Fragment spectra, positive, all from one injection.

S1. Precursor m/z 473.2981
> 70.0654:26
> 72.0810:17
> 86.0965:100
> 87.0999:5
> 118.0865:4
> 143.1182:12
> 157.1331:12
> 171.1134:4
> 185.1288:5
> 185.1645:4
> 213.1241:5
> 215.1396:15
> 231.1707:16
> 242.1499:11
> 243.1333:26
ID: Ion formula probably C22H41N4O7+. Observed at 3.0 min.
Peak assignments: 243.1333 = C11H19N2O4+ | 242.1499 = C11H20N3O3+ | 231.1707 = C11H23N2O3+ | 215.1396 = C10H19N2O3+ | 213.1241 = C10H17N2O3+ | 185.1645 = C10H21N2O+ | 185.1288 = C9H17N2O2+ | 171.1134 = C8H15N2O2+ | 157.1331 = C8H17N2O+ | 143.1182 = C7H15N2O+ | 118.0865 = C5H12NO2+ | 86.0965 = C5H12N+ | 72.0810 = C4H10N+ | 70.0654 = C4H8N+

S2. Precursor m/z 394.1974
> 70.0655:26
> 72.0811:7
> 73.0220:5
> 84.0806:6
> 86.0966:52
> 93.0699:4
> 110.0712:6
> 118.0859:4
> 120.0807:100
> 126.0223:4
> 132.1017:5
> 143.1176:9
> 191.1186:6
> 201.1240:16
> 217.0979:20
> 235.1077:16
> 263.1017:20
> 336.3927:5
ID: Ion C19H28N3O6+, likely [M+H]+ of C19H27N3O6; structure open. Observed at 3.1 min.
Structure candidates for C19H27N3O6 [M+H]+, most likely first: Phe-Asp-Ile, CCC(C)C(NC(=O)C(CC(=O)O)NC(=O)C(N)Cc1ccccc1)C(=O)O, p=19% | Phe-Asp-Leu, CC(C)CC(NC(=O)C(CC(=O)O)NC(=O)C(N)Cc1ccccc1)C(=O)O, p=13% | something else, p=68%
Peak assignments: 263.1017 = C13H15N2O4+ | 235.1077 = C12H15N2O3+ | 217.0979 = C12H13N2O2+ | 201.1240 = C9H17N2O3+ | 191.1186 = C11H15N2O+ | 143.1176 = C7H15N2O+ | 132.1017 = C6H14NO2+ | 120.0807 = C8H10N+ | 118.0859 = C5H12NO2+ | 110.0712 = C5H8N3+ | 93.0699 = C7H9+ | 86.0966 = C5H12N+ | 84.0806 = C5H10N+ | 72.0811 = C4H10N+ | 70.0655 = C4H8N+

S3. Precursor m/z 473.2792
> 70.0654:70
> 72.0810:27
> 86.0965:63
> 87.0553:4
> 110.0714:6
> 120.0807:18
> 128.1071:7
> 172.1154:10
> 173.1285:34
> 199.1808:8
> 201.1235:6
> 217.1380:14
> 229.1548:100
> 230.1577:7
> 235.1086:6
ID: Low-mass fragments fit 173.1285 C8H17N2O2+, 128.1071 C7H14NO+, 120.0807 C8H10N+, 110.0714 C5H8N3+, 86.0965 C5H12N+, 72.0810 C4H10N+, 70.0654 C4H8N+. Often a marker: 120.0807 (phenylalanine immonium), 86.0965 (leucine or isoleucine immonium), 70.0654 (proline immonium); isomers are possible. Formula candidates: C22H41N4O5S+ 0.27. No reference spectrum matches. Observed at 3.2 min.

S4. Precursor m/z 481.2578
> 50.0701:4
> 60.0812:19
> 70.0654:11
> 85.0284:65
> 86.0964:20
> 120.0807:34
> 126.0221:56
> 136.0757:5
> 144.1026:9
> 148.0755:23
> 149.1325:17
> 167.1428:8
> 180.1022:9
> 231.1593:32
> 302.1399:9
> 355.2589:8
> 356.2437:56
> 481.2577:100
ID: Low-mass fragments fit 149.1325 C11H17+, 144.1026 C7H14NO2+, 136.0757 C8H10NO+, 120.0807 C8H10N+, 86.0964 C5H12N+, 85.0284 C4H5O2+, 70.0654 C4H8N+, 60.0812 C3H10N+. Often a marker: 120.0807 (phenylalanine immonium), 86.0964 (leucine or isoleucine immonium), 85.0284 (the acylcarnitine marker); isomers are possible. Formula candidates: C21H41N2O8S+ 0.12. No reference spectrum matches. Observed at 3.3 min.

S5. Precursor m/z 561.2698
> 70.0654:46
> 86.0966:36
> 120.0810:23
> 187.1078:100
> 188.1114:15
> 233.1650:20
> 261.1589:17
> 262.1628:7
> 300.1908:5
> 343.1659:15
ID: Low-mass fragments fit 120.0810 C8H10N+, 86.0966 C5H12N+, 70.0654 C4H8N+. Often a marker: 120.0810 (phenylalanine immonium), 70.0654 (proline immonium); isomers are possible. No confident formula. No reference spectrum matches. Observed at 3.5 min.

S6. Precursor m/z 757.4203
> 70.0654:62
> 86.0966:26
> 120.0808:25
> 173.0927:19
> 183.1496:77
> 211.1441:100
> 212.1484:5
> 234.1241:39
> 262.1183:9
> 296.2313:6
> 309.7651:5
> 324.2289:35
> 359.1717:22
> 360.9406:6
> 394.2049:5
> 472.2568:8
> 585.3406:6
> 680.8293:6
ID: Low-mass fragments fit 120.0808 C8H10N+, 86.0966 C5H12N+, 70.0654 C4H8N+. Often a marker: 120.0808 (phenylalanine immonium), 86.0966 (leucine or isoleucine immonium), 70.0654 (proline immonium); isomers are possible. No confident formula. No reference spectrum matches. Observed at 3.6 min.

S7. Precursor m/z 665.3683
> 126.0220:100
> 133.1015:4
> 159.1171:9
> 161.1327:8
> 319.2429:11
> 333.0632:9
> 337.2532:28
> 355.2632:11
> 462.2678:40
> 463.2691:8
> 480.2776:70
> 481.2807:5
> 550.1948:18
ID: Ion C31H57N2O11S+, likely [M+NH4]+ of C31H53NO11S; structure open. Class: Steroids and steroid derivatives. Observed at 3.7 min.
Peak assignments: 462.2678 = C22H40NO9+ | 355.2632 = C24H35O2+ | 333.0632 = C13H17O8S+ | 319.2429 = C24H31+ | 161.1327 = C12H17+ | 159.1171 = C12H15+ | 133.1015 = C10H13+ | 126.0220 = C2H8NO3S+

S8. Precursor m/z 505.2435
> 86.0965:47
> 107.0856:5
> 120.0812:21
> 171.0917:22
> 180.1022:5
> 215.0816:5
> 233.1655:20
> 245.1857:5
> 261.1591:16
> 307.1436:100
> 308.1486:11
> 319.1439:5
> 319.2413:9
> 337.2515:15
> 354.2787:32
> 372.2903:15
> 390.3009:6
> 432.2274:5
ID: Low-mass fragments fit 171.0917 C11H11N2+, 120.0812 C8H10N+, 107.0856 C8H11+, 86.0965 C5H12N+. Often a marker: 120.0812 (phenylalanine immonium), 86.0965 (leucine or isoleucine immonium); isomers are possible. No confident formula. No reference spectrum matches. Observed at 4.0 min.

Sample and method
Organism or sample type: Mus musculus
Acquired on: Q Exactive
Study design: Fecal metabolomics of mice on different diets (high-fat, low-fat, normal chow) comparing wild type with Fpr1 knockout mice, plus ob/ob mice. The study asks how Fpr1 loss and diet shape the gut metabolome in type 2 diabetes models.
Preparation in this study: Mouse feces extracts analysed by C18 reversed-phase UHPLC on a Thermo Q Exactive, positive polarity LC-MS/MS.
Material: feces
Medium: high-fat diet
Title: SEED - Fpr1
Tags: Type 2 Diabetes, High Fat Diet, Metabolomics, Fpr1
